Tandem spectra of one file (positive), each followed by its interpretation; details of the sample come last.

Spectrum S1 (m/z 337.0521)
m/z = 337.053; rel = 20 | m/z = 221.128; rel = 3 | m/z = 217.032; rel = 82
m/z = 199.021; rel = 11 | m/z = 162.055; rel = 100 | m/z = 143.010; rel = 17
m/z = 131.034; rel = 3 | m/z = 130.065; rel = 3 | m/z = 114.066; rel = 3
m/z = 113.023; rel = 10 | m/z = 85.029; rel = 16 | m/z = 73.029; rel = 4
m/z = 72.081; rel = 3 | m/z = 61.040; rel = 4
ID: Small ions: 113.023 C5H5O3+, 85.029 C4H5O2+. RT = 111 s

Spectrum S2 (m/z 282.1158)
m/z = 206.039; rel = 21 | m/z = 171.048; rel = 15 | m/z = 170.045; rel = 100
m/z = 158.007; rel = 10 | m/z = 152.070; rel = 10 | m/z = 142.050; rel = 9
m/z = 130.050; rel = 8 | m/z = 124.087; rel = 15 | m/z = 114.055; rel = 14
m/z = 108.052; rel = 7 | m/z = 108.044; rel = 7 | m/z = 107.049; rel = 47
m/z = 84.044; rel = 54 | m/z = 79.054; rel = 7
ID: Small ions: 142.050 C6H8NO3+, 130.050 C5H8NO3+, 124.087 C6H10N3+, 114.055 C5H8NO2+, 84.044 C4H6NO+, 79.054 C6H7+. RT = 135 s

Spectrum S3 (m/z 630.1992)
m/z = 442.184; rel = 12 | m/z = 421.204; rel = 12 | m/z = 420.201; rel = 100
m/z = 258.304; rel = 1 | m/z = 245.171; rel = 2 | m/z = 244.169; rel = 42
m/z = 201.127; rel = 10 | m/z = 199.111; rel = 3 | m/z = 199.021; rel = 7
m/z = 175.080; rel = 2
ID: Ranked ion formulas (unconfirmed): C31H36NO11S+ 0.21. RT = 109 s

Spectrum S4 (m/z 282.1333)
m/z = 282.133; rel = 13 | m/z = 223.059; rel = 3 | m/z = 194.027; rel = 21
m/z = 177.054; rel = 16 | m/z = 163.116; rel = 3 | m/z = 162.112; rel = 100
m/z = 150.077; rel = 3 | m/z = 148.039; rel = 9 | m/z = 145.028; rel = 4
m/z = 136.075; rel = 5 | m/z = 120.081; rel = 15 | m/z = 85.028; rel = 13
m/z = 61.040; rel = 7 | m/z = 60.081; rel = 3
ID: Ion C14H20NO5+, likely [M+H]+ of C14H19NO5; structure open. Estimated probability 0.81. RT = 126 s.
Assigned peaks: 282.133: C14H20NO5+ (precursor); 177.054: C10H9O3+; 162.112: C7H16NO3+; 148.039: C8H6NO2+; 136.075: C8H10NO+; 120.081: C8H10N+; 85.028: C4H5O2+

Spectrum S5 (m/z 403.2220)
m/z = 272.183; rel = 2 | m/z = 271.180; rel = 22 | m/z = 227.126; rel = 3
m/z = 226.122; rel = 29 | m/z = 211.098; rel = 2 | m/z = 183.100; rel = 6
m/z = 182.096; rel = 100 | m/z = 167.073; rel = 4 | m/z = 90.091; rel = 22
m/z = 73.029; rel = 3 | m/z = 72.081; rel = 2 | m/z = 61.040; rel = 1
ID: Precursor loses C5H8O4 to 271.180. Small ions: 90.091 C4H12NO+. RT = 136 s

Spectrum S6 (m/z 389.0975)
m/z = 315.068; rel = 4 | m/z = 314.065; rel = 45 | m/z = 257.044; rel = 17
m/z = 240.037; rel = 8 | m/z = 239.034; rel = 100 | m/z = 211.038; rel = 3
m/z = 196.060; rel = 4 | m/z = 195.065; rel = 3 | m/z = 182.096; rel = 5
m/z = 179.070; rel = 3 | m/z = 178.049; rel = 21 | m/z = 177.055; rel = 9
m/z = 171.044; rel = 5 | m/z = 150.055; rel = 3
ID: Precursor loses C2H5NO2 to 314.065. Ranked ion formulas (unconfirmed): C18H17N2O8+ 0.78. Top candidate: [M+H]+ of C18H16N2O8. Assuming C18H17N2O8+: fragments: 314.065 C16H12NO6+, 257.044 C14H9O5+, 182.096 C13H12N+, 178.049 C9H8NO3+, 177.055 C10H9O3+, 171.044 C11H7O2+. RT = 138 s

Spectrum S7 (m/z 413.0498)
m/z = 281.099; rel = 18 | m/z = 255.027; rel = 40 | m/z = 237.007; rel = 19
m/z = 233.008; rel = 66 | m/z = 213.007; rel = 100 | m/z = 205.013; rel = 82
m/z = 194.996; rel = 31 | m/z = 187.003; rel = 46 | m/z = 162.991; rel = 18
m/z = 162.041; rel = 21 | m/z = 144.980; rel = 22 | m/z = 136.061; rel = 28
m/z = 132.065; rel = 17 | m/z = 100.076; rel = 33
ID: Reads as metal adduct ion. Estimated probability 0.60. RT = 126 s

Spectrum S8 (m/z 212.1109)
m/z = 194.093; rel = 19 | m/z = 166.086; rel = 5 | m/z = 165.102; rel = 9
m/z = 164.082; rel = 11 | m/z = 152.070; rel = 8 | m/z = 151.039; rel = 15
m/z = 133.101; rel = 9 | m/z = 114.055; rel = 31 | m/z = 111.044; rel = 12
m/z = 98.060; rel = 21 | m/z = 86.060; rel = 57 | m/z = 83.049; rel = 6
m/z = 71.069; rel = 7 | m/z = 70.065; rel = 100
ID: Ion C10H15N2O3+, likely [M+H]+ of C10H14N2O3; structure open. Likely class: Carboxylic acids and derivatives. The selected precursor is its M+1 isotope peak. Estimated probability 0.85. RT = 116 s

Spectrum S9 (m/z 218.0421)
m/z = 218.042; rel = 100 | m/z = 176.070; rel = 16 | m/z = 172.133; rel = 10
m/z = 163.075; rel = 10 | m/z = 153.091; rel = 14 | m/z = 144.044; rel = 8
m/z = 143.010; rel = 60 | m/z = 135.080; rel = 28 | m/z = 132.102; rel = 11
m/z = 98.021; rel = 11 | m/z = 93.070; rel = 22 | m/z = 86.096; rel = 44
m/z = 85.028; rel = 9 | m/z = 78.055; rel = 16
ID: Composition C9H9NNaO4+; not identified further. This ion alone may not settle the call. RT = 136 s

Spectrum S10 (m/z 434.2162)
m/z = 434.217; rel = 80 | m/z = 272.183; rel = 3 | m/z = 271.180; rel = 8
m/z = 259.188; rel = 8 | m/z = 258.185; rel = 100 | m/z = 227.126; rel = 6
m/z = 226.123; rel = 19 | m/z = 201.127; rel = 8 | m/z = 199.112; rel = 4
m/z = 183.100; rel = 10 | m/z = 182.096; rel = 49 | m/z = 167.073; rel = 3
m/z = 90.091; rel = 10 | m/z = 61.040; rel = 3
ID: [M+H]+ of C23H31NO7; a weak lead is dextrorphan O-glucuronide, CN1CCC23CCCCC2C1Cc1ccc(OC2OC(C(=O)O)C(O)C(O)C2O)cc13 or something close to it. Estimated probability 0.66. RT = 119 s.
Assigned peaks: 434.217: C23H32NO7+ (precursor); 258.185: C17H24NO+; 226.123: C15H16NO+; 201.127: C14H17O+; 182.096: C13H12N+; 90.091: C4H12NO+
Ranked candidates for C23H31NO7 [M+H]+: 66% dextrorphan O-glucuronide, CN1CCC23CCCCC2C1Cc1ccc(OC2OC(C(=O)O)C(O)C(O)C2O)cc13; 34% not listed

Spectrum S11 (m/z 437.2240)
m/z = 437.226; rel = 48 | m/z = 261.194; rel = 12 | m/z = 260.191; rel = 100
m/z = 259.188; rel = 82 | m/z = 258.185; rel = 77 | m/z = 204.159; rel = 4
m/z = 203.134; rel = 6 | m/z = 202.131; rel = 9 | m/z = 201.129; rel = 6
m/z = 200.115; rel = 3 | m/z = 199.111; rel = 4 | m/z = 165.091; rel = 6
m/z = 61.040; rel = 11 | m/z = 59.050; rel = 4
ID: Ranked ion formulas (unconfirmed): C18H37N4O4S2+ 0.13. RT = 108 s

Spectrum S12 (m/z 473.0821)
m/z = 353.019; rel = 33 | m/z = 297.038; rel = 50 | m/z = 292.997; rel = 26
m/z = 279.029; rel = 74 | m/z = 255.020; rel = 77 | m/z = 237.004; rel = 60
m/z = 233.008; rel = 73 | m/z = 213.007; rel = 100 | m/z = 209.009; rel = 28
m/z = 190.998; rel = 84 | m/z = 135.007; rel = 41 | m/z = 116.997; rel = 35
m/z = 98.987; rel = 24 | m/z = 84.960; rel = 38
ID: Unassigned. RT = 111 s

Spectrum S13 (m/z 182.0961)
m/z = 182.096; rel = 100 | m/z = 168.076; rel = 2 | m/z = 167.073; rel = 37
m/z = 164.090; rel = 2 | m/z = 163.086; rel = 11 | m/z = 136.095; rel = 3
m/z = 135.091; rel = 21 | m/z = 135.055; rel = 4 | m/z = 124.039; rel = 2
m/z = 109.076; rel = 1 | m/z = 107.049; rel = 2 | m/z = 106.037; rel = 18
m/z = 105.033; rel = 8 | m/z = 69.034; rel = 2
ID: Ion C13H12N+, likely [M+H]+ of C13H11N; structure open. RT = 124 s

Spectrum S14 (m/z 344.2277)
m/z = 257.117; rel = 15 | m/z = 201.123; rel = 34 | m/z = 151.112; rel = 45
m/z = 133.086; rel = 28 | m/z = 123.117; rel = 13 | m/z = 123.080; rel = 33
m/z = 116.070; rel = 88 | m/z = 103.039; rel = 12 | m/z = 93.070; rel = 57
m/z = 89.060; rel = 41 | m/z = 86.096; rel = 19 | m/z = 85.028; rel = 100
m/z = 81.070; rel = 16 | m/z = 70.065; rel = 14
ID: Tentative composition C14H34NO8+. A better scan would help confirm this. Estimated probability 0.87. RT = 132 s.
Assigned peaks: 151.112: C10H15O+; 133.086: C6H13O3+; 123.117: C9H15+; 123.080: C8H11O+; 103.039: C4H7O3+; 93.070: C7H9+; 89.060: C4H9O2+; 85.028: C4H5O2+; 81.070: C6H9+

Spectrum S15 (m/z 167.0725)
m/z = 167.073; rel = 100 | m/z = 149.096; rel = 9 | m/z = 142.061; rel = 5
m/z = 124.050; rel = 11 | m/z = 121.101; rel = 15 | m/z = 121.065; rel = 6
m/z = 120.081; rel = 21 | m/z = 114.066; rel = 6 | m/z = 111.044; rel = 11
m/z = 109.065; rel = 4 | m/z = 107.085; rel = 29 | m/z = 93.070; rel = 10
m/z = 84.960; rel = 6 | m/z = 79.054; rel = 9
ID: No confident match or formula. RT = 115 s

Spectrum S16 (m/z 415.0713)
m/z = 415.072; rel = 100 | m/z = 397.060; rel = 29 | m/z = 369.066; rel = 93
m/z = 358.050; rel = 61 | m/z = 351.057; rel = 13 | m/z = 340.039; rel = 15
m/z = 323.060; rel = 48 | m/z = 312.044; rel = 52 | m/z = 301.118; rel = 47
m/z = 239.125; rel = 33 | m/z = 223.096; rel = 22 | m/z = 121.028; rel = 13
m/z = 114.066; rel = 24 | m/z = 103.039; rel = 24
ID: Precursor loses H2O to 397.060, CH2O2 to 369.066, CH2O2 + H2O to 351.057, C2H5NO2 to 340.039. Small ions: 103.039 C4H7O3+. RT = 143 s

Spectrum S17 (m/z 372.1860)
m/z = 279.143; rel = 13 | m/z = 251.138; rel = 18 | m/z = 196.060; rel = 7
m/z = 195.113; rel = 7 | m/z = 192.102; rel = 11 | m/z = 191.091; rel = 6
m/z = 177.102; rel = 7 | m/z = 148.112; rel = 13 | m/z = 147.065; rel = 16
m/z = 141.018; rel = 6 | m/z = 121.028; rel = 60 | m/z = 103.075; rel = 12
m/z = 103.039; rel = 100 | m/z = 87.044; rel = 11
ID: Reads as magnesium adduct ion (MgC16H30NO7+). Estimated probability 0.51. RT = 123 s

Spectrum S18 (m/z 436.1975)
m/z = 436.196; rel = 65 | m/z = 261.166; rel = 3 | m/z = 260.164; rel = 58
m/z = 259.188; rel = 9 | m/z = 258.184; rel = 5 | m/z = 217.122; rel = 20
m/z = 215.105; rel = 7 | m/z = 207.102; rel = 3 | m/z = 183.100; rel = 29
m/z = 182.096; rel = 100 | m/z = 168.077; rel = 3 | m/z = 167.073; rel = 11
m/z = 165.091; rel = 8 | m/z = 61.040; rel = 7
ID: Unknown. RT = 130 s

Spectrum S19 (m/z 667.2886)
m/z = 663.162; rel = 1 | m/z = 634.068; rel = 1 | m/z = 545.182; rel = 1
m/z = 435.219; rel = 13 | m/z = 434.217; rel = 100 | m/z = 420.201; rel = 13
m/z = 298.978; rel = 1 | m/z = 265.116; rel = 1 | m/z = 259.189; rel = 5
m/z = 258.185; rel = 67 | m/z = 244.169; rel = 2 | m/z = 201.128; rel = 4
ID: No confident match or formula. RT = 105 s

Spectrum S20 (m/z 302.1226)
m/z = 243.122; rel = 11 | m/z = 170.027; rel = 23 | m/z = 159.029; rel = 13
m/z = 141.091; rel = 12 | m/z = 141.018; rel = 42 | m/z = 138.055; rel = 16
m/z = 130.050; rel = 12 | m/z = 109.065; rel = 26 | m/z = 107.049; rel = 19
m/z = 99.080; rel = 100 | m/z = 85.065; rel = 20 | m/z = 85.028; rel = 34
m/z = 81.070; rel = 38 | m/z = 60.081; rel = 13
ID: [M+NH4]+ of C13H16O7; a weak lead is P-cresol glucuronide, Cc1ccc(OC2OC(C(=O)O)C(O)C(O)C2O)cc1 or something close to it. This ion alone may not settle the call. Estimated probability 0.51. RT = 139 s.
Assigned peaks: 243.122: C12H19O5+; 159.029: C6H7O5+; 141.091: C8H13O2+; 141.018: C6H5O4+; 109.065: C7H9O+; 107.049: C7H7O+; 99.080: C6H11O+; 85.065: C5H9O+; 85.028: C4H5O2+; 81.070: C6H9+

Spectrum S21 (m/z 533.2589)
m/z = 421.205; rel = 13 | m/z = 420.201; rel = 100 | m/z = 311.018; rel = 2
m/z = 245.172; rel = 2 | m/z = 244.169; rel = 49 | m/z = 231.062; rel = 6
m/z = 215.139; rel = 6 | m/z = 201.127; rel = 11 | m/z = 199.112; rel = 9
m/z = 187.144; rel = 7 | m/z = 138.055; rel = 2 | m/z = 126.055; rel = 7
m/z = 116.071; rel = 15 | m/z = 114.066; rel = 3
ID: Small ions: 126.055 C6H8NO2+, 116.071 C5H10NO2+. RT = 109 s

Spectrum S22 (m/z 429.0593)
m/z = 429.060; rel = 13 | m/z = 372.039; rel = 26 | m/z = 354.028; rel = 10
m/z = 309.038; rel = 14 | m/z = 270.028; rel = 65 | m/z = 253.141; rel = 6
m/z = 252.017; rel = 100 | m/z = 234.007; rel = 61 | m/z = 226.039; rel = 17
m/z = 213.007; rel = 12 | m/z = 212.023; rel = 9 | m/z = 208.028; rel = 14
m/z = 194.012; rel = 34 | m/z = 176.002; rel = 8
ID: Precursor loses C2H5NO2 to 354.028. Ranked ion formulas (unconfirmed): C16H17N2O10S+ 0.20. RT = 137 s

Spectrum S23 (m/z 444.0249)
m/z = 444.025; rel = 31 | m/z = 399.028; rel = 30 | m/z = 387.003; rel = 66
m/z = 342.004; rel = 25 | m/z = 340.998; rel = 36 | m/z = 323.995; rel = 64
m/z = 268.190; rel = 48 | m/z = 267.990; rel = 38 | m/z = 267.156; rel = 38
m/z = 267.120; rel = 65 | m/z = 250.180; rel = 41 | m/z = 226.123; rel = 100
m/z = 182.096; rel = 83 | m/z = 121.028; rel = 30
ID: Ranked ion formulas (unconfirmed): C18H16Cl2NO8+ 0.12. RT = 142 s

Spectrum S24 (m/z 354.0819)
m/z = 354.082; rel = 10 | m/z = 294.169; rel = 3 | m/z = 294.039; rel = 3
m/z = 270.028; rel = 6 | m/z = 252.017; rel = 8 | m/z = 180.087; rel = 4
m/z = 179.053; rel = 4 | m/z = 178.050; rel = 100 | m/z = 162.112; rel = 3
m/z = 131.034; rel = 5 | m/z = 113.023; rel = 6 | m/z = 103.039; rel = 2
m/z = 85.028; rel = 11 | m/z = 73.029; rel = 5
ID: Ion C15H16NO9+, likely [M+H]+ of C15H15NO9; structure open. Likely class: Organooxygen compounds. Estimated probability 0.85. RT = 133 s.
Assigned peaks: 354.082: C15H16NO9+ (precursor); 178.050: C9H8NO3+; 131.034: C5H7O4+; 113.023: C5H5O3+; 85.028: C4H5O2+; 73.029: C3H5O2+

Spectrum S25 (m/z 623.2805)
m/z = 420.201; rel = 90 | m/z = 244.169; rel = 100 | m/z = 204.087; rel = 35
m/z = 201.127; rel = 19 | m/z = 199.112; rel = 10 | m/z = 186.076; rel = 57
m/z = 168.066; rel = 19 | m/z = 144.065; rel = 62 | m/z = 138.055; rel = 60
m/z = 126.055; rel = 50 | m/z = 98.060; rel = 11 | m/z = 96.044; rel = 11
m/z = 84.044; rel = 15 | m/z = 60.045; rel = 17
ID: Precursor loses C8H13NO5 to 420.201. Small ions: 168.066 C8H10NO3+, 144.065 C6H10NO3+, 138.055 C7H8NO2+, 126.055 C6H8NO2+, 98.060 C5H8NO+, 96.044 C5H6NO+, 84.044 C4H6NO+, 60.045 C2H6NO+. Ranked ion formulas (unconfirmed): C30H43N2O12+ 0.14. RT = 120 s

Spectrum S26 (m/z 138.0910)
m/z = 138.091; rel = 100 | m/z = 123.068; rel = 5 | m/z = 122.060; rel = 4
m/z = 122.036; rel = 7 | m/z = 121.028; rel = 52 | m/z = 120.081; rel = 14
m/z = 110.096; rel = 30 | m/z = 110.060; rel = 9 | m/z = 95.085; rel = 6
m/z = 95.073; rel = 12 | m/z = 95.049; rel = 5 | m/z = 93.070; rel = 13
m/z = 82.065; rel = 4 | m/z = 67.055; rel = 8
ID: Composition C8H12NO+; not identified further. Possibly formed in the source. Estimated probability 1.00. RT = 117 s.
Assigned peaks: 138.091: C8H12NO+ (precursor); 123.068: C7H9NO+•; 122.060: C7H8NO+; 120.081: C8H10N+; 110.096: C7H12N+; 110.060: C6H8NO+; 95.085: C7H11+; 95.049: C6H7O+; 93.070: C7H9+; 82.065: C5H8N+; 67.055: C5H7+

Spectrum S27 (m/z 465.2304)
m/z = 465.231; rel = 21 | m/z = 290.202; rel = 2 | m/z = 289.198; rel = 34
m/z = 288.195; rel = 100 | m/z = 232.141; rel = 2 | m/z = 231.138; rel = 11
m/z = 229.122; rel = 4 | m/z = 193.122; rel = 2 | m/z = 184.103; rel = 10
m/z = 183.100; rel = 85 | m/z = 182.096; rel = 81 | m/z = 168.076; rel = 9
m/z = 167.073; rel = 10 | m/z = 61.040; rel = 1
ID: Small ions: 168.076 C7H10N3O2+. Ranked ion formulas (unconfirmed): C26H33N4O2S+ 0.21. RT = 134 s

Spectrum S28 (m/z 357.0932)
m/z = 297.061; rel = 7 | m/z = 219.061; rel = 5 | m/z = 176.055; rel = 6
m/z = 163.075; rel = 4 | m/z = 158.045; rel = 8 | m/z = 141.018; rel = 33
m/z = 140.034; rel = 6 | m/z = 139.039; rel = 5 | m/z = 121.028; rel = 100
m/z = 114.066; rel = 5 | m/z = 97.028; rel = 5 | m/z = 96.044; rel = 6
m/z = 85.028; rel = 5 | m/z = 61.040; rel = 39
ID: Small ions: 140.034 C6H6NO3+, 97.028 C5H5O2+, 85.028 C4H5O2+. Ranked ion formulas (unconfirmed): C14H17N2O9+ 0.35. RT = 121 s

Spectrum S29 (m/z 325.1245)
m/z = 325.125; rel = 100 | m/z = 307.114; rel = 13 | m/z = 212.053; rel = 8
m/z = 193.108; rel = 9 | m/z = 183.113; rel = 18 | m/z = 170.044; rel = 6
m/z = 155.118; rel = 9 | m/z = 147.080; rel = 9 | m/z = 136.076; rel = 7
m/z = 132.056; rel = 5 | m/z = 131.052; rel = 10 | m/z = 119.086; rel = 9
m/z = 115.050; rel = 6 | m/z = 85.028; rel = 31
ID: Precursor loses H2O to 307.114. Small ions: 119.086 C9H11+, 115.050 C4H7N2O2+, 85.028 C4H5O2+. Ranked ion formulas (unconfirmed): C12H17N6O5+ 0.48; C12H25N2O4S2+ 0.21. RT = 138 s

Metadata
Organism: Homo sapiens
Acquired on: Q Exactive
Run details: clinical group: type 1 diabetes, overweight; method: C18 RP-UHPLC, positive mode, Q Exactive; material: urine
Dataset: IIN - Seed Urine Data
Accession: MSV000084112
